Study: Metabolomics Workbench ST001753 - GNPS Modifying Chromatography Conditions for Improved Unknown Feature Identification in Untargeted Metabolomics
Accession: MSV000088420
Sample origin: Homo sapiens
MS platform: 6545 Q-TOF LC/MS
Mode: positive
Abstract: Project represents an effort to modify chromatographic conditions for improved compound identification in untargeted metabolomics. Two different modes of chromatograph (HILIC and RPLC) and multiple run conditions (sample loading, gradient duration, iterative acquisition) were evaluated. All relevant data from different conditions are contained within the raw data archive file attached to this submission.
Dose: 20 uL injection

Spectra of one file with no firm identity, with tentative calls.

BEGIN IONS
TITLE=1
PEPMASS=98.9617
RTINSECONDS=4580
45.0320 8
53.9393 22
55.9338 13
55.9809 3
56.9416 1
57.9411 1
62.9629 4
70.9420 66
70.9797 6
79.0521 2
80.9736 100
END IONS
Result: Likely inorganic or metal-containing ion.

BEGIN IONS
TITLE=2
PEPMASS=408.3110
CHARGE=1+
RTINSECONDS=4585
57.0690 22 C4H9+
79.0543 24 C6H7+
81.0695 18 C6H9+
93.0697 44 C7H9+
95.0859 32 C7H11+
123.1168 18 C9H15+
125.0601 18 C7H9O2+
133.1014 34 C10H13+
135.1165 34 C10H15+
175.1485 47 C13H19+
187.1469 19
195.1393 22
201.1628 34 C15H21+
203.1396 19
215.1792 34 C16H23+
219.2109 24 C16H27+
225.1631 17
257.1885 30
271.2391 41
279.2284 26
285.2582 28 C21H33+
313.2530 26 C22H33O+ loss of C2H9NO3
327.2692 31 C23H35O+ loss of CH7NO3
329.2465 23 C22H33O2+ loss of C2H9NO2
331.2632 100 C22H35O2+ loss of C2H7NO2
345.2765 32
355.2608 55
373.2716 23
END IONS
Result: Ion formula probably C24H42NO4+.
Possible structures for C24H38O4 [M+NH4]+ (probability): CC(=O)OC1CCC2(C)C(CCC3C4CCC(C(C)CC(=O)O)C4CCC32)C1 (6%) | 9-acetyloxydocosa-10,13,16,19-tetraenoic acid, CCC=CCC=CCC=CCC=CC(CCCCCCCC(=O)O)OC(C)=O (4%) | Larixyl acetate, C=CC(C)(CCC1C(=C)CC(OC(C)=O)C2C(C)(C)CCCC12C)OC(C)=O (3%) | none of these (87%)

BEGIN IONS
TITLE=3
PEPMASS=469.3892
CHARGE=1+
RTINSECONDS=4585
69.0701 7 C5H9+
81.0698 17 C6H9+
83.0853 7 C6H11+
95.0850 7 C7H11+
97.1001 6
99.0808 6 C6H11O+
111.1165 5 C8H15+
121.1014 4 C9H13+
125.0952 4 C8H13O+
137.1336 4
139.1099 4
151.1483 4
157.0872 4
163.1459 5
179.1421 5 C12H19O+
189.1646 7 C14H21+
215.1805 4
231.2096 4
277.2131 7
279.2313 5 C18H31O2+
317.2472 6
319.2625 6
397.3470 16 C28H45O+ loss of H8O4
405.3635 4
415.3566 100 C28H47O2+ loss of 3 H2O
416.3611 8
433.3653 27
434.3700 8
END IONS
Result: Ion formula probably C28H53O5+.
Possible structures for C28H52O5 [M+H]+ (probability): CCCCCCCC(O)CCCCCCC(C(=O)O)C(O)CCC1(O)CCC2(CCCC2)C1 (7%) | CCCCCCCC(O)C=CC=C(CCCCC(CCC(=O)O)CCC(C)C)CC(O)CO (in silico) (4%) | 11-oxooctacosanedioic acid, O=C(O)CCCCCCCCCCCCCCCCC(=O)CCCCCCCCCC(=O)O (3%) | none of these (86%)

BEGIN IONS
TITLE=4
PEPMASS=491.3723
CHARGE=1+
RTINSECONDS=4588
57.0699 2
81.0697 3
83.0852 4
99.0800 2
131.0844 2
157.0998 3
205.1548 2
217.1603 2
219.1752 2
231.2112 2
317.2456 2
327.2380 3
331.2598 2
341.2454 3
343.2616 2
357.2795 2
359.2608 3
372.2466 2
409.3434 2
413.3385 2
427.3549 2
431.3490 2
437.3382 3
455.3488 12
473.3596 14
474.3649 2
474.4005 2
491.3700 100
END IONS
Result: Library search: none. No formula scored well. Neutral losses: CH2O2 + H2O to 427.3549. Fragments with one fitting formula: 99.0800 C6H11O+, 83.0852 C6H11+, 81.0697 C6H9+, 57.0699 C4H9+.

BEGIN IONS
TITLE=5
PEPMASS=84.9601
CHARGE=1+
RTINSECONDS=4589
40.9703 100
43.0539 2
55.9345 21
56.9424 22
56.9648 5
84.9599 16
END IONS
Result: Likely inorganic or metal-containing ion.

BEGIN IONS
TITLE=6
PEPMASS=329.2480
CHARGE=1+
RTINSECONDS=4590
55.0544 15 C4H7+
57.0703 16 C4H9+
69.0693 13 C5H9+
79.0545 12 C6H7+
81.0700 27 C6H9+
83.0856 16 C6H11+
91.0537 24 C7H7+
93.0698 27 C7H9+
95.0854 30 C7H11+
98.9836 17
105.0698 23 C8H9+
117.0700 54 C9H9+
119.0857 24 C9H11+
131.0856 40 C10H11+
143.0844 19
145.1014 26 C11H13+
157.1015 19 C12H13+
171.1169 13 C13H15+
185.1330 14 C14H17+
187.1479 13 C14H19+
195.1161 19
197.1343 12
199.1473 14 C15H19+
215.1782 21
259.1682 19 C17H23O2+ loss of C5H10
269.2256 27 C20H29+ loss of C2H4O2
311.2365 18 C22H31O+ loss of H2O
329.2467 100 precursor
END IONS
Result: A weak lead: FA 22:5;O, C22H34O3, [M+H-H2O]+.

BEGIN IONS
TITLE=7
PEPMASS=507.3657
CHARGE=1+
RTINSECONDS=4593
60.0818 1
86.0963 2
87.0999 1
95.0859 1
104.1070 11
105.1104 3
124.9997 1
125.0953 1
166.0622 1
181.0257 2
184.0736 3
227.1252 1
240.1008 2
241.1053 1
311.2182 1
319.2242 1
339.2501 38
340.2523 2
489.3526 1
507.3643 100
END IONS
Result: The ion is C26H53NO6P+. The selected precursor is its M+1 isotope peak.

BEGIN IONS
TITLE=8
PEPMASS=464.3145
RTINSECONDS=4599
44.0501 100 C2H6N+
81.0687 4
83.0854 5 C6H11+
95.0846 3
97.1028 3
99.0800 2
123.1177 3
129.0687 2
137.1310 2
142.0247 4
155.0112 7 C3H8O5P+
173.0188 5
289.1746 2
289.2166 3
292.2992 59 C20H38N+
293.3028 6
310.3089 48
311.3087 5
315.2304 4
331.2636 3
390.2780 10 C20H41NO4P+ loss of C3H6O2
401.3378 8
411.3254 7
419.3446 5
429.3359 9
446.3021 29 C23H45NO5P+ loss of H2O
447.3447 17
464.3188 49 precursor
END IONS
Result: Probably LPE O-18:2, C23H46NO6P, as [M+H]+.

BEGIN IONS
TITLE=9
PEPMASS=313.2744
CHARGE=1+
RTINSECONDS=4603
41.0394 1
43.0547 30 C3H7+
55.0546 8 C4H7+
57.0341 27 C3H5O+
57.0701 100 C4H9+
67.0538 6 C5H7+
69.0699 8 C5H9+
71.0491 1
71.0857 66 C5H11+
81.0701 11 C6H9+
83.0855 17 C6H11+
85.1013 35 C6H13+
89.0602 3
91.0541 2
95.0854 20 C7H11+
97.0644 1
97.1011 8 C7H13+
103.0748 3
109.1004 13 C8H13+
117.0899 1
123.1161 3
151.1473 2
159.1383 1
165.1640 1
187.1674 2
257.2462 5
313.2735 23 precursor
END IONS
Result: Probably MG 16:0, C19H38O4, as [M+H-H2O]+.

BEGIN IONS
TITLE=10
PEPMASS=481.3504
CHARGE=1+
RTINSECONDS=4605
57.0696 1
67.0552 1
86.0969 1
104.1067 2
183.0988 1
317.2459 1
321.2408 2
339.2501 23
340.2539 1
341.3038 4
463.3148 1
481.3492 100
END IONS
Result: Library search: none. Tentative formulas, best first: C26H50NaO6+ (score 0.22, explains 68%). Fragments with one fitting formula: 104.1067 C5H14NO+.

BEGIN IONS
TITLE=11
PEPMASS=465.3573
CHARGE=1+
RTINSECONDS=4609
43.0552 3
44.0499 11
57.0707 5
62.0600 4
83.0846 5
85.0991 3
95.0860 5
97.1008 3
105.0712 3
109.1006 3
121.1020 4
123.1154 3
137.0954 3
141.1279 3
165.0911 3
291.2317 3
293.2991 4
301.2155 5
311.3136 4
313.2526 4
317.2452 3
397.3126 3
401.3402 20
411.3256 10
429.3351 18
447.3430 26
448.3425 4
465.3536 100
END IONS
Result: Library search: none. No formula scored well. Neutral losses: 2 H2O to 429.3351, 3 H2O to 411.3256, CH2O2 + H2O to 401.3402. Fragments with one fitting formula: 165.0911 C10H13O2+, 141.1279 C9H17O+, 109.1006 C8H13+, 97.1008 C7H13+, 95.0860 C7H11+, 62.0600 C2H8NO+, 44.0499 C2H6N+.

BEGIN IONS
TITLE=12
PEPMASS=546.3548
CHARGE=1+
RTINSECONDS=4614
57.0702 2
71.0855 2
85.1016 1
86.0965 22 C5H12N+
104.1070 3
146.9818 60 C2H5NaO4P+
341.3046 23 C21H41O3+
342.3076 2
363.2871 2
487.2793 100 C23H45NaO7P+ loss of C3H9N
488.2823 10
546.3525 92 precursor
END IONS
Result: C26H54NNaO7P+; most likely C26H54NO7P as [M+Na]+. No structure assigned. Likely class: Glycerophospholipids.

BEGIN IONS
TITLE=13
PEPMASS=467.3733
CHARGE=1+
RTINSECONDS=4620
57.0704 8 C4H9+
71.0856 7 C5H11+
81.0696 6 C6H9+
97.1007 7 C7H13+
99.0794 7
109.1012 4 C8H13+
123.1159 7 C9H15+
137.1323 5 C10H17+
141.1273 12 C9H17O+
149.1320 5 C11H17+
151.1474 5 C11H19+
161.1312 5
163.1478 4 C12H19+
177.1646 5 C13H21+
207.1787 5
261.2575 6 C19H33+
265.2141 6
291.2305 20
305.2460 5
317.2496 6
387.3255 5 C26H43O2+ loss of C2H8O3
403.3567 100 C27H47O2+ loss of CH2O2 + H2O
404.3598 13
405.3370 5 C26H45O3+ loss of C2H6O2
413.3409 21 C28H45O2+ loss of 3 H2O
431.3499 44
432.3524 7
449.3612 10 C28H49O4+ loss of H2O
END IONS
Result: C28H51O5+; most likely C28H50O5 as [M+H]+. No structure assigned.

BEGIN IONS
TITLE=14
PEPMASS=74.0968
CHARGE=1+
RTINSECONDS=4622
42.0348 3
44.0503 16 C2H6N+ loss of C2H6
45.0573 3
46.0653 100 C2H8N+ loss of C2H4
46.1181 1
74.0968 26 precursor
END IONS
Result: The ion is C4H12N+. May be an in-source fragment.

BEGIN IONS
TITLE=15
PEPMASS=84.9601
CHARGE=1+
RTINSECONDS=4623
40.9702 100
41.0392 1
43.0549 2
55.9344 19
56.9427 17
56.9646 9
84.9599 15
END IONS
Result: Likely inorganic or metal-containing ion.

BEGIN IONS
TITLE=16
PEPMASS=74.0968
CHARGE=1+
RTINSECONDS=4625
42.0335 7
44.0496 42 C2H6N+ loss of C2H6
45.0578 7
46.0655 100 C2H8N+ loss of C2H4
58.0641 3
59.6341 1
74.0963 24 precursor
END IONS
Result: The ion is C4H12N+. This scan alone may not settle the call.

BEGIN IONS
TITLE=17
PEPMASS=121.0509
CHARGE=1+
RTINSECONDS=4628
42.0342 1
43.0294 4
52.0184 5 C3H2N+ loss of C2H3N3
55.0552 3
56.9364 1
65.0381 3
67.0296 12 C3H3N2+ loss of C2H2N2
67.0524 1
69.0447 1
77.0385 5
79.0541 1
91.0536 2
93.0711 1
94.0401 48 C4H4N3+ loss of HCN
121.0503 100 precursor
END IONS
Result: Likely Purine, c1ncc2nc[nH]c2n1 (C5H4N4, [M+H]+).
Possible structures for C5H4N4 [M+H]+ (probability): Purine, c1ncc2nc[nH]c2n1 (85%) | none of these (15%)

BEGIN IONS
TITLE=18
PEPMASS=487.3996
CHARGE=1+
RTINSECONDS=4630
55.0548 13 C4H7+
57.0701 35 C4H9+
69.0698 37 C5H9+
71.0857 26 C5H11+
81.0694 23 C6H9+
83.0858 54 C6H11+
95.0853 39 C7H11+
97.1006 52 C7H13+
107.0846 11 C8H11+
109.1007 24 C8H13+
111.1166 33 C8H15+
125.1323 23 C9H17+
133.1009 11 C10H13+
135.1165 41 C10H15+
141.1261 19
151.1118 18 C10H15O+
153.1269 68 C10H17O+
155.1058 16 C9H15O2+
155.1425 19 C10H19O+
165.1266 13 C11H17O+
171.1377 40 C10H19O2+
175.1462 14
179.1430 20 C12H19O+
193.1572 11
245.2259 41 C18H29+
253.2506 16
263.2372 44 C18H31O+
281.2462 100
END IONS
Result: C28H55O6+; most likely C28H54O6 as [M+H]+. No structure assigned.
Possible structures for C28H54O6 [M+H]+ (probability): CCCCCCCCC(O)C(CCCCCCCC(=O)O)OC(=O)CC(C)CCCC(C)(C)O (14%) | CCCCCCCCC(OC(=O)CC(C)CCCC(C)(C)O)C(O)CCCCCCCC(=O)O (8%) | none of these (78%)

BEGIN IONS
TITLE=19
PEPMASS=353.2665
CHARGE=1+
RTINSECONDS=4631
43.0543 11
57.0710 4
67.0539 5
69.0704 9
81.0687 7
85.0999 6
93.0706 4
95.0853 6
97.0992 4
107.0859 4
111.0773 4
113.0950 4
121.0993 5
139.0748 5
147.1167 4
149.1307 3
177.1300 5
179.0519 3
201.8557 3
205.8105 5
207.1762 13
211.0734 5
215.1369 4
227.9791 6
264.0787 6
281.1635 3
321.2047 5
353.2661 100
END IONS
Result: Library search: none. No formula scored well. Fragments with one fitting formula: 147.1167 C11H15+, 107.0859 C8H11+, 95.0853 C7H11+, 69.0704 C5H9+, 67.0539 C5H7+, 43.0543 C3H7+.
